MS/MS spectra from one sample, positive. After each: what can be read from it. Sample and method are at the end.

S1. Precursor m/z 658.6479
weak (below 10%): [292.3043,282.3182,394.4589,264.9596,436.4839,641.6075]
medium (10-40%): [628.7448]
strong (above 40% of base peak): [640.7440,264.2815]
Ion formula C44H84NO2+; adduct and structure open. This scan alone may not settle the call. Some main peaks are unassigned, so the spectrum may be mixed. It comes off at 3990 s.

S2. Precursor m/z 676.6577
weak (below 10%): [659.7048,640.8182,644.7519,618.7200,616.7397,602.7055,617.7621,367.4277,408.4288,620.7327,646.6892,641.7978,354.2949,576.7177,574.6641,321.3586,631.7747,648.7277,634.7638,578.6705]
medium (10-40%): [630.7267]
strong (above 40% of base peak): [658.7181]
Ion formula C44H86NO3+; adduct and structure open. This scan alone may not settle the call. Some main peaks are unassigned, so the spectrum may be mixed. It comes off at 3992 s.

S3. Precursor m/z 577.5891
medium (10-40%): [137.1324 [C10H17+],559.5833,149.1323 [C11H17+],151.1476 [C11H19+],171.1485,99.0798 [C6H11O+],265.2504 [C18H33O+],163.1474 [C12H19+],107.0851 [C8H11+],125.1320 [C9H17+],247.2425 [C18H31+],125.0959 [C8H13O+],237.2213 [C16H29O+],238.2252,136.1197]
strong (above 40% of base peak): [95.0850 [C7H11+],109.1007 [C8H13+],123.1164 [C9H15+],97.1007 [C7H13+],135.1166 [C10H15+],121.1007 [C9H13+],111.1164 [C8H15+]]
Ion C39H77O2+, likely [M+H]+ of C39H76O2; structure open. It comes off at 3992 s.

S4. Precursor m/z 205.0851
strong (above 40% of base peak): [135.0805 [C9H11O+ (C3H2O2 lost)],106.1300,205.0856 [precursor],162.0690]
Ion formula probably C12H13O3+. It comes off at 3995 s.
Structure candidates for C12H12O3 [M+H]+, most likely first: 6-methoxy-3,8-dimethylisochromen-1-one, COc1cc(C)c2c(=O)oc(C)cc2c1: 0.14; something else: 0.86

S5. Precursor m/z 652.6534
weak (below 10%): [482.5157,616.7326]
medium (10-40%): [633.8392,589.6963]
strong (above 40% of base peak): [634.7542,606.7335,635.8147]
Reads as inorganic or metal-containing ion. It comes off at 3997 s.

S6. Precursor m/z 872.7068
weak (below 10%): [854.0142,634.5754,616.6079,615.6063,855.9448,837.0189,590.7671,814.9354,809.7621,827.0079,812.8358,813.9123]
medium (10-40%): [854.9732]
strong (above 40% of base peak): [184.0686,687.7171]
Ion formula C50H99NO8P+; adduct and structure open. Some main peaks are unassigned, so the spectrum may be mixed. It comes off at 4015 s.

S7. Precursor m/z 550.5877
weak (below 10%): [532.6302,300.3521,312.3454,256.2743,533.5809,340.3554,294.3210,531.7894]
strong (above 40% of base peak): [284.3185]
Ion formula probably C37H76NO+. This scan alone may not settle the call. It comes off at 4024 s.

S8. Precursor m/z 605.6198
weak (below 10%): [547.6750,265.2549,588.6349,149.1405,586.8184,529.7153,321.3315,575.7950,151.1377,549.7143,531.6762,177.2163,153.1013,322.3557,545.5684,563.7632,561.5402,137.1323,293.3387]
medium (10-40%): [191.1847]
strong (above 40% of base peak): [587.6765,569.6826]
Ion formula probably C41H81O2+. This scan alone may not settle the call. It comes off at 4025 s.

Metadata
Organism or sample type: Homo sapiens
Acquired on: LTQ Orbitrap Velos
Preparation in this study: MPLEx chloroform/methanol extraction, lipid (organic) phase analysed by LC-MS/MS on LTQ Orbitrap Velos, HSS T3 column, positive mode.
This injection: time: 12 h; method: lipidomics, positive mode, HSS T3 column, LTQ Orbitrap Velos; material: primary human microvascular endothelial cells; treatment: icMERS-CoV infection; extract: MPLEx chloroform phase (lipids)
Data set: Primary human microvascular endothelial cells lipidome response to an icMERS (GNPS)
